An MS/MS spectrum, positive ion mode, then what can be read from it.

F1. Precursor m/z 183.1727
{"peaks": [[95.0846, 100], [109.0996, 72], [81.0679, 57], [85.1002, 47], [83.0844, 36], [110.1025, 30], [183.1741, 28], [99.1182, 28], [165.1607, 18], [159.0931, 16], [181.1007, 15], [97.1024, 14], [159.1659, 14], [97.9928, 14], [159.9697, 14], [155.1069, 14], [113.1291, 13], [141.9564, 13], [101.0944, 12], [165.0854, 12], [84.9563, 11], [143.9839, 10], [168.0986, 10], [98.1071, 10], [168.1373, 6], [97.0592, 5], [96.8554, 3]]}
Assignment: Ion formula probably C12H23O+. Retention time: 6.4 min.
Ranked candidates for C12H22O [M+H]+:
25% Geosmin, CC1CCCC2(C)CCCCC12O
75% something else
Peak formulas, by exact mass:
81.0679 C6H9+ loss of C6H14O
83.0844 C6H11+ loss of C6H12O
85.1002 C6H13+ loss of C6H10O
95.0846 C7H11+ loss of C5H12O
97.1024 C7H13+ loss of C5H10O
99.1182 C7H15+ loss of C5H8O
101.0944 C6H13O+ loss of C6H10
109.0996 C8H13+ loss of C4H10O
183.1741 C12H23O+ (precursor)

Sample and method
Species: Homo sapiens
Acquired on: maXis
Method: maXis Impact, ESI positive
Material: hand skin swab
Time: 4 months after first collection (Time2)
Extract: ethanol-water (1:1)
Project: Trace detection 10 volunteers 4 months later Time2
